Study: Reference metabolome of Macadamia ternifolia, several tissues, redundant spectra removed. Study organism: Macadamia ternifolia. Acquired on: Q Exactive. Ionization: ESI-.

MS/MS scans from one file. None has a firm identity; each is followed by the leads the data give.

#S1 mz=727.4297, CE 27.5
{59.0127 = 15 | 171.1023 = 100 [C9H15O3-] | 172.1058 = 4 | 253.0937 = 6 [C9H17O8-] | 277.2179 = 52 [C18H29O2-] | 278.2211 = 5}
Likely formula C38H64O13 ([M-H]-, ion C38H63O13-). Confidence 0.76.

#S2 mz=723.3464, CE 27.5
{59.0127 = 40 | 71.0127 = 37 | 85.0284 = 8 | 89.0234 = 29 | 101.0235 = 22 | 113.0236 = 10 | 119.0340 = 7 | 153.0917 = 22 [C9H13O2-] | 171.1023 = 31 [C9H15O3-] | 185.1180 = 8 [C10H17O3-] | 197.1181 = 22 [C11H17O3-] | 209.1182 = 73 [C12H17O3-] | 211.1341 = 8 [C12H19O3-] | 289.1815 = 18 [C18H25O3-] | 307.1923 = 100 [C18H27O4-] | 308.1958 = 10 | 325.2028 = 96 [C18H29O5-] | 326.2054 = 9 | 397.1361 = 41 [C15H25O12-] | 415.1466 = 44 [C15H27O13-] | 705.3356 = 35 [C33H53O16-] | 723.3470 = 35 [C33H55O17- (precursor)]}
Best ion formula, uncertain: C33H55O17-. Confidence 0.81.

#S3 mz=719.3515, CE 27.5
{59.0127 = 6 | 61.9872 = 17 | 69.0335 = 6 | 71.0127 = 6 | 83.0493 = 5 | 89.0233 = 4 | 101.0236 = 5 | 111.0079 = 24 | 161.0965 = 4 | 173.0090 = 6 [C6H5O6-] | 179.1074 = 9 [C11H15O2-] | 197.1183 = 83 [C11H17O3-] | 198.1218 = 5 | 209.1184 = 66 [C12H17O3-] | 253.0935 = 4 [C9H17O8-] | 687.3250 = 100 [C33H51O15-] | 688.3289 = 21 | 719.3520 = 31 [C34H55O16- (precursor)]}
Best ion formula, uncertain: C34H55O16-. Confidence 0.59.

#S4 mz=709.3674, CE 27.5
{59.0127 = 14 | 61.9873 = 5 | 71.0127 = 13 | 89.0234 = 11 | 101.0236 = 8 | 113.0235 = 5 | 171.1023 = 13 [C9H15O3-] | 209.1184 = 12 [C12H17O3-] | 293.2130 = 59 [C18H29O3-] | 294.2166 = 5 | 311.2236 = 100 [C18H31O4-] | 312.2268 = 10 | 397.1358 = 20 [C15H25O12-] | 415.1467 = 21 [C15H27O13-] | 709.3674 = 5 [C33H57O16- (precursor)]}
Best ion formula, uncertain: C33H57O16-. Confidence 0.56.

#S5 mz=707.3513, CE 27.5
{59.0127 = 19 | 71.0127 = 17 | 87.0077 = 4 | 89.0234 = 15 | 101.0235 = 13 | 111.0808 = 7 | 113.0236 = 6 | 119.0343 = 4 [C4H7O4-] | 125.0238 = 4 [C6H5O3-] | 179.0559 = 4 [C6H11O6-] | 197.1182 = 29 [C11H17O3-] | 209.1183 = 4 [C12H17O3-] | 211.1345 = 4 [C12H19O3-] | 291.1974 = 32 [C18H27O3-] | 309.2079 = 100 [C18H29O4-] | 310.2113 = 12 | 397.1359 = 20 [C15H25O12-] | 415.1468 = 31 [C15H27O13-] | 707.3508 = 5 [C33H55O16- (precursor)]}
Best ion formula, uncertain: C33H55O16-. Confidence 0.68.

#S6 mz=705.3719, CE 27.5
{59.0127 = 4 | 61.9872 = 13 | 71.0127 = 5 | 83.0492 = 5 | 209.1183 = 100 [C12H17O3-] | 210.1219 = 6 | 227.1290 = 15 [C12H19O4-] | 253.0937 = 5 [C9H17O8-]}
Best ion formula, uncertain: C34H57O15-. Confidence 0.51.

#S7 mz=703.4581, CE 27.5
{78.9580 = 100 | 96.9687 = 8 | 152.9954 = 48 [C3H6O5P-] | 255.2334 = 56 [C16H31O2-] | 256.2361 = 6 | 311.2236 = 8 [C18H31O4-] | 391.2270 = 16 [C19H36O6P-] | 409.2365 = 7 [C19H38O7P-] | 447.2161 = 9 [C21H36O8P-] | 703.4572 = 42 [C37H68O10P- (precursor)]}
Best ion formula, uncertain: C37H68O10P-. Class: Glycerophospholipids. Confidence 0.88.

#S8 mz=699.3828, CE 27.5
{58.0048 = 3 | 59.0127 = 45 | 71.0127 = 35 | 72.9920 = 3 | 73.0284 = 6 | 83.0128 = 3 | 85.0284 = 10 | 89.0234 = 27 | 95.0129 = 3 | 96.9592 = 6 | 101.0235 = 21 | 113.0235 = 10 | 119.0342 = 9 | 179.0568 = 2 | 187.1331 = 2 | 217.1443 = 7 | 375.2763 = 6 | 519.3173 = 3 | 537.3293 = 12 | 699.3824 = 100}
Mass differences fit C6H10O5 to 537.3293, C12H20O10 to 375.2763.

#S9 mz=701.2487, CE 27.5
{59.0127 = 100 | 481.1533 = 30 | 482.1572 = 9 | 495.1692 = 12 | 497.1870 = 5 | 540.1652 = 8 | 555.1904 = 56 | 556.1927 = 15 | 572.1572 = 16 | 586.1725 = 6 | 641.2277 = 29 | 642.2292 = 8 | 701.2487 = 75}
Mass differences fit C2H4O2 to 641.2277, C6H10O4 to 555.1904. Ranked ion formulas (unconfirmed): C34H39F2N4O8S- (score 0.81, explains 98%). Top candidate: [M-H]- of C34H40F2N4O8S.

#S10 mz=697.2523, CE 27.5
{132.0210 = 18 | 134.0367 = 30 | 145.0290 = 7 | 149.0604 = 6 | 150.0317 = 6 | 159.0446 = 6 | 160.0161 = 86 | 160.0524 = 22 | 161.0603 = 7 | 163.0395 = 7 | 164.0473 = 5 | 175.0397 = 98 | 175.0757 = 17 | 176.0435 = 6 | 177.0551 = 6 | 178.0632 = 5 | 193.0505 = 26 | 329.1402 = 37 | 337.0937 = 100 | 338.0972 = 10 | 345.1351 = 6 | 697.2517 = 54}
Small ions: 150.0317 C6H4N3O2-. Ranked ion formulas (unconfirmed): C37H37N4O10- (score 0.12, explains 94%).

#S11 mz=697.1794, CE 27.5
{175.0034 = 6 | 190.0270 = 11 [C10H6O4-•] | 205.0506 = 7 [C11H9O4-] | 242.0221 = 6 | 243.0301 = 17 [C13H7O5-] | 257.0460 = 6 [C14H9O5-] | 270.0175 = 8 | 271.0253 = 20 | 285.0411 = 12 [C15H9O6-] | 286.0478 = 4 | 299.0202 = 10 | 313.0360 = 9 [C16H9O7-] | 314.0438 = 42 [C16H10O7-•] | 329.0674 = 100 [C17H13O7-] | 330.0706 = 10 | 353.0885 = 5 [C16H17O9-] | 367.1042 = 4 [C17H19O9-] | 697.1763 = 10 [C34H33O16- (precursor)]}
Tentatively tricin 7-O-[sinapoyl]-glucoside, COc1cc(C=CC(=O)OCC2OC(Oc3cc(O)c4c(=O)cc(-c5cc(OC)c(O)c(OC)c5)oc4c3)C(O)C(O)C2O)cc(OC)c1O or a related isomer (C34H34O16, [M-H]-). Class: Flavonoids. Confidence 0.59.
Candidates for C34H34O16 [M-H]-, with the chance of each: tricin 7-O-[sinapoyl]-glucoside, COc1cc(C=CC(=O)OCC2OC(Oc3cc(O)c4c(=O)cc(-c5cc(OC)c(O)c(OC)c5)oc4c3)C(O)C(O)C2O)cc(OC)c1O, p=0.59 | something else, p=0.41

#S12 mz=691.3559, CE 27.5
{61.9872 = 8 | 201.1131 = 23 [C10H17O4-] | 209.1183 = 100 [C12H17O3-] | 210.1219 = 7 | 227.1290 = 16 [C12H19O4-] | 253.0930 = 9 [C9H17O8-]}
Best ion formula, uncertain: C33H55O15-. Confidence 0.51.

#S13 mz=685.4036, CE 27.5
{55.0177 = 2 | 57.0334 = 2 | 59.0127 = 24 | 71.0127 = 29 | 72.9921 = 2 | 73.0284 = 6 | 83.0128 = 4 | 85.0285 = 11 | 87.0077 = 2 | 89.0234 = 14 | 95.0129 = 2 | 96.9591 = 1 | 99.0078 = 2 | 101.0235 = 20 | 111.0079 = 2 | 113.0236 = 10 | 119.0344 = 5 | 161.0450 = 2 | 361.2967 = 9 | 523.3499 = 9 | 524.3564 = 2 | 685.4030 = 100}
Mass differences fit C6H10O5 to 523.3499, C12H20O10 to 361.2967. Ranked ion formulas (unconfirmed): C33H57N4O11- (score 0.16, explains 97%).

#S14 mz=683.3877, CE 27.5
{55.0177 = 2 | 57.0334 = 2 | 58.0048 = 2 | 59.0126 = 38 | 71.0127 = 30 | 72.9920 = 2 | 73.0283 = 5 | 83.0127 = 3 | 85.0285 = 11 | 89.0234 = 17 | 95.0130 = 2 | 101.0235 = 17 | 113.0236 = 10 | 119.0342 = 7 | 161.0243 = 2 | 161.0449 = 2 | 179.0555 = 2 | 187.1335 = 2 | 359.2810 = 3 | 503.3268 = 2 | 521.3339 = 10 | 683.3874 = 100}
Mass differences fit C6H10O5 to 521.3339. Ranked ion formulas (unconfirmed): C33H55N4O11- (score 0.08, explains 97%).

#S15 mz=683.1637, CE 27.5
{71.0128 = 9 | 146.0243 = 14 | 160.0162 = 9 | 161.0240 = 9 [C9H5O3-] | 230.0222 = 8 | 258.0175 = 15 | 259.0247 = 11 [C13H7O6-] | 286.0128 = 30 | 287.0202 = 24 | 301.0363 = 27 [C15H9O7-] | 315.0154 = 30 | 323.0782 = 14 [C15H15O8-] | 329.0311 = 61 [C16H9O8-] | 330.0386 = 73 [C16H10O8-•] | 345.0624 = 100 [C17H13O8-] | 346.0656 = 8 | 359.0783 = 11 [C18H15O8-] | 493.2460 = 9 | 494.2491 = 8 | 507.1161 = 7 [C23H23O13-] | 668.1389 = 8 | 683.1631 = 95 [C33H31O16- (precursor)]}
Best ion formula, uncertain: C33H31O16-. Confidence 0.80.
